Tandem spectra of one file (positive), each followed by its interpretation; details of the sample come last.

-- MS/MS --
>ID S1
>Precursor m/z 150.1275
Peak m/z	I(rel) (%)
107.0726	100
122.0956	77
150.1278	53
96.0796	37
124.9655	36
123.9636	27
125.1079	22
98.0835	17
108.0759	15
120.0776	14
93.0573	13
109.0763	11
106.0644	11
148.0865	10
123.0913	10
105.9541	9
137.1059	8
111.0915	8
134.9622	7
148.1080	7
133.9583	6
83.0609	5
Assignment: Tentative composition C10H16N+. This spectrum alone may not be enough to confirm it. Estimated probability 0.82. Elutes at 727 s.
Peak assignments: 93.0573 C6H7N+•; 96.0796 C6H10N+; 106.0644 C7H8N+; 107.0726 C7H9N+•; 122.0956 C8H12N+; 150.1278 C10H16N+ precursor

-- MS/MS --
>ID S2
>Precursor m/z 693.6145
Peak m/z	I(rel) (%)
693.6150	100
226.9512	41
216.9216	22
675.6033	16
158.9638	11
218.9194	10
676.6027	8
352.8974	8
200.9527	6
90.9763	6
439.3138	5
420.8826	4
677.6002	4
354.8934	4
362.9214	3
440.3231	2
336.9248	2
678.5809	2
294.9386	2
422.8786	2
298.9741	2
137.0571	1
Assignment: Likely inorganic or metal-containing ion. Estimated probability 0.80. Elutes at 722 s.

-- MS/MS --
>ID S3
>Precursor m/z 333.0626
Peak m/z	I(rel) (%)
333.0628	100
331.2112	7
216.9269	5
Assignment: Ion formula C12H14N4NaO4S+; adduct and structure open. Another ion of the same compound would help confirm this. Elutes at 236 s.

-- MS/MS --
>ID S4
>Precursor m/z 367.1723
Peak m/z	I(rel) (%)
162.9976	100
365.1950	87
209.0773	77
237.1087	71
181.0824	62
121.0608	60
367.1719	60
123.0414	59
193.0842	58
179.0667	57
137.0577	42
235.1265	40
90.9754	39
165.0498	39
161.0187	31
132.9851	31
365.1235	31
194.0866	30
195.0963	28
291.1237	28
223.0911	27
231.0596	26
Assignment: Tentative composition C17H28NaO7+. This spectrum alone may not be enough to confirm it. Elutes at 702 s.

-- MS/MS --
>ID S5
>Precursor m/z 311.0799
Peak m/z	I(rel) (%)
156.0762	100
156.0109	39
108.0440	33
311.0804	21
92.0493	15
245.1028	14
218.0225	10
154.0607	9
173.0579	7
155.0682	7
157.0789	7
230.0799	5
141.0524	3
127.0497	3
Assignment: [M+H]+ of C12H14N4O4S, probably Sulfadimethoxine, COc1cc(NS(=O)(=O)c2ccc(N)cc2)nc(OC)n1. Estimated probability 0.79. Elutes at 235 s.
Peak assignments: 92.0493 C6H6N+ (*c1ccc(N)cc1); 108.0440 C6H6NO+; 154.0607 C6H8N3O2+ (*Nc1cc(OC)nc(OC)n1); 156.0109 C6H6NO2S+ (*S(=O)(=O)c1ccc(N)cc1); 156.0762 C6H10N3O2+ (*Nc1cc(OC)nc(OC)n1); 218.0225 C6H8N3O4S+ (*S(=O)(=O)Nc1cc(OC)nc(OC)n1); 245.1028 C12H13N4O2+; 311.0804 C12H15N4O4S+ precursor
Structure candidates for C12H14N4O4S [M+H]+, most likely first: Sulfadimethoxine, COc1cc(NS(=O)(=O)c2ccc(N)cc2)nc(OC)n1, p=79%; sulphamoprine, COc1cc(OC)nc(NS(=O)(=O)c2ccc(N)cc2)n1, p=9%; Sulfadoxine, COc1ncnc(NS(=O)(=O)c2ccc(N)cc2)c1OC, p=5%; not listed, p=7%

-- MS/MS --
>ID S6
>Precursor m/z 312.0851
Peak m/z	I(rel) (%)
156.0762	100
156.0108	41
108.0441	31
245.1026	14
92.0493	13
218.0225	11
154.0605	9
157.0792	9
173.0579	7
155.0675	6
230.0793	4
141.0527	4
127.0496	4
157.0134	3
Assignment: [M+H]+ of C12H14N4O4S; best candidate, uncertain: Sulfadimethoxine, COc1cc(NS(=O)(=O)c2ccc(N)cc2)nc(OC)n1. The selected precursor is its M+1 isotope peak. Estimated probability 0.65. Elutes at 235 s.

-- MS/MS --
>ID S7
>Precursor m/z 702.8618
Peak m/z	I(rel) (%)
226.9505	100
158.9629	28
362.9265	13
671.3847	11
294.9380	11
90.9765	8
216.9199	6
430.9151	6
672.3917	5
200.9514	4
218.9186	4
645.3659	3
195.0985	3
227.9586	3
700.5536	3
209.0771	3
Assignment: Likely salt cluster ion: C7H14O21P2Na9+. This scan alone may not settle the call. Estimated probability 0.77. Elutes at 630 s.

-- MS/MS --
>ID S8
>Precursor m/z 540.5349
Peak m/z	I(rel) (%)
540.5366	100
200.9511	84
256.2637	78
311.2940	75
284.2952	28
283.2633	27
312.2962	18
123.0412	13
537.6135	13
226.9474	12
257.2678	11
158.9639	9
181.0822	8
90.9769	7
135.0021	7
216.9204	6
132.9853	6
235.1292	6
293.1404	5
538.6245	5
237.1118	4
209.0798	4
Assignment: Tentative composition C34H70NO3+. This spectrum alone may not be enough to confirm it. Estimated probability 0.74. Elutes at 663 s.
Peak assignments: 256.2637 C16H34NO+; 283.2633 C18H35O2+; 284.2952 C18H38NO+; 311.2940 C20H39O2+; 540.5366 C34H70NO3+ precursor

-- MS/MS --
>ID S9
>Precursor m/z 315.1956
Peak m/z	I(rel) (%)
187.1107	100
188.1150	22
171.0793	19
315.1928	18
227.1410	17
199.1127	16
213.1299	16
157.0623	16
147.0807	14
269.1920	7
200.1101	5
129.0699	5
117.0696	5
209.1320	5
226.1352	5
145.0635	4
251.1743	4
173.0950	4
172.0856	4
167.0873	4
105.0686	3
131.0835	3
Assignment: Tentative composition C20H27O3+. This spectrum alone may not be enough to confirm it. Estimated probability 0.79. Elutes at 379 s.
Peak assignments: 117.0696 C9H9+; 129.0699 C10H9+; 145.0635 C10H9O+; 147.0807 C10H11O+; 171.0793 C12H11O+; 173.0950 C12H13O+; 187.1107 C13H15O+; 209.1320 C16H17+; 315.1928 C20H27O3+ precursor
Structure candidates for C20H28O4 [M+H-H2O]+, most likely first: CC(C)(O)c1ccc2c(c1)C(O)CC1C(C)(C(=O)O)CCCC21C, p=41%; CC(C)(O)c1ccc2c(c1)CCC1C(C)(C(=O)O)CCC(O)C21C, p=7%; not listed, p=52%

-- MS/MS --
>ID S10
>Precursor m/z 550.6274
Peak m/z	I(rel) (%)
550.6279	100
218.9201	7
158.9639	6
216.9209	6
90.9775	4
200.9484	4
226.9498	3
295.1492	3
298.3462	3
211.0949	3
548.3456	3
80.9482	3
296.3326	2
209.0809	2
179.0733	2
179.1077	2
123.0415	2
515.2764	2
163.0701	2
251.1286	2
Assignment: Likely inorganic or metal-containing ion. Estimated probability 0.80. Elutes at 588 s.

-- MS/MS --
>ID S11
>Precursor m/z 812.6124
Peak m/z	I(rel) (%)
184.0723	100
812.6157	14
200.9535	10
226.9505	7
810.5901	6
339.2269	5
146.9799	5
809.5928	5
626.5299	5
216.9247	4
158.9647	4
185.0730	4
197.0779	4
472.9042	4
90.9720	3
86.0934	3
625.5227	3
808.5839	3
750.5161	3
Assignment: Likely the lipid PC 38:3 (C46H86NO8P, [M+H]+). Estimated probability 0.72. Elutes at 529 s.
Peak assignments: 184.0723 C5H15NO4P+; 339.2269 C16H36O5P+; 812.6157 C46H87NO8P+ precursor

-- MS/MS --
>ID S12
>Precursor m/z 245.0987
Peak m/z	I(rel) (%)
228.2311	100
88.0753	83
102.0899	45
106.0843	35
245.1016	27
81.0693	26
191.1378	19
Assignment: No confident formula. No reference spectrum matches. Elutes at 274 s.

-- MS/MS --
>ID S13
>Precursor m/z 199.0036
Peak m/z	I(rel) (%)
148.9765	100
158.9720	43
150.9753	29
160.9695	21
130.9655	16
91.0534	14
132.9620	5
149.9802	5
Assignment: Likely inorganic or metal-containing ion. Estimated probability 0.80. Elutes at 726 s.

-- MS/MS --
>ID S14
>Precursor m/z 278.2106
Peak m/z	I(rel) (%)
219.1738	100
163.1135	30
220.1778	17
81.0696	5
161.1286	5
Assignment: Formula candidates: C17H28NO2+, score 0.15. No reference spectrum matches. Elutes at 402 s.

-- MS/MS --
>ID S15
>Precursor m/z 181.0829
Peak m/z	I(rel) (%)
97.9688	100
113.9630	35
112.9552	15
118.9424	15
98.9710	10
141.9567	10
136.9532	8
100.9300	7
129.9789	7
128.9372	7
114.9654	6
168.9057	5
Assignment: Likely inorganic or metal-containing ion. Estimated probability 0.80. Elutes at 22 s.

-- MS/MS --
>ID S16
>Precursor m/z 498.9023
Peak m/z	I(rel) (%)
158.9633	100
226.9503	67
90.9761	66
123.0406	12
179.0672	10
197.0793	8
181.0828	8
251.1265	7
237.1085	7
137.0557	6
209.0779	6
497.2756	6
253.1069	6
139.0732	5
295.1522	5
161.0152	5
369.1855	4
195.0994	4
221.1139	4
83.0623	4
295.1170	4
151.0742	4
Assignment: Likely salt cluster ion: C7H7O14Na8+. Estimated probability 0.64. Elutes at 618 s.

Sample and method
Acquired on: maXis
Run details: method: C18 reverse phase, ESI positive, maXis II; run type: blank
Dataset: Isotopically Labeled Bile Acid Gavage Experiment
